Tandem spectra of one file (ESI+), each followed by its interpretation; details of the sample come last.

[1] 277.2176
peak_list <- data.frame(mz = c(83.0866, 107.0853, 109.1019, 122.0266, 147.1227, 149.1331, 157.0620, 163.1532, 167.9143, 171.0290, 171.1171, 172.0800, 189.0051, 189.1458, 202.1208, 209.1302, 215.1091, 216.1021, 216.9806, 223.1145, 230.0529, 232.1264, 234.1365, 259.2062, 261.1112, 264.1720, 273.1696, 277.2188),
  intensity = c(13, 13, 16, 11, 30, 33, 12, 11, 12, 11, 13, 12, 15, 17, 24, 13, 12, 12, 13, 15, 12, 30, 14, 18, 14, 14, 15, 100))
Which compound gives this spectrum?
Tentative composition C18H29O2+. Much of the strong signal is not assigned to this ion. Retention time: 7.0 min.

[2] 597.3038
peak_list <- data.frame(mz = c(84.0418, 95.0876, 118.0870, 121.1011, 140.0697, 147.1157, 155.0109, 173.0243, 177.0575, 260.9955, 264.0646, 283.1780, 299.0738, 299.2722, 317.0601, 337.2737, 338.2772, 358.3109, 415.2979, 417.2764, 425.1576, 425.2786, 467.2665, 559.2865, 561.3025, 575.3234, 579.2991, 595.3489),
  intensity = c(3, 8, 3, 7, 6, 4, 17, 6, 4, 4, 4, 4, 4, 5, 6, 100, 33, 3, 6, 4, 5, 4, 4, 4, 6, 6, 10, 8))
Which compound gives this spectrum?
Probably LPI 18:2, C27H49O12P, as [M+H]+. (p = 0.72). Retention time: 7.0 min.
Fragment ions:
  m/z 121.1011 C9H13+
  m/z 155.0109 C3H8O5P+
  m/z 299.2722 C22H35+
  m/z 337.2737 C21H37O3+
  m/z 415.2979 C23H44O4P+ (C4H6O8 lost)
  m/z 425.1576 C17H30O10P+ (C10H20O2 lost)
  m/z 467.2665 C25H39O8+ (C2H11O4P lost)
  m/z 559.2865 C24H48O12P+ (C3H2 lost)

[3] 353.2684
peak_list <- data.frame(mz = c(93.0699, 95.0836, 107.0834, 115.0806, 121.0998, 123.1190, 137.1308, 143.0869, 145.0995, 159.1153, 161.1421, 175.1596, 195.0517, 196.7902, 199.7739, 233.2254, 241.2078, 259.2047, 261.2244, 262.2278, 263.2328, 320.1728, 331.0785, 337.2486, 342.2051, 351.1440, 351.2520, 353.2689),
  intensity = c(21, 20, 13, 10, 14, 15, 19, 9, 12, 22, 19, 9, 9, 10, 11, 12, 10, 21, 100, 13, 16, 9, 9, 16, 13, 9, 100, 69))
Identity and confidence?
Ion C21H37O4+, likely [M+H]+ of C21H36O4; structure open. Retention time: 7.0 min.

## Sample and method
Sample origin: Mus musculus
MS platform: maXis
Sample: antibiotics: none; material: feces; extract: ethanol-water (9:1); method: reverse phase C18, ESI positive, maXis Impact HD; strain: FVB; health: FVB, CD8ko; time: 2-4 months; treatment: normal chow diet; genotype: Cd8a knockout
Dataset: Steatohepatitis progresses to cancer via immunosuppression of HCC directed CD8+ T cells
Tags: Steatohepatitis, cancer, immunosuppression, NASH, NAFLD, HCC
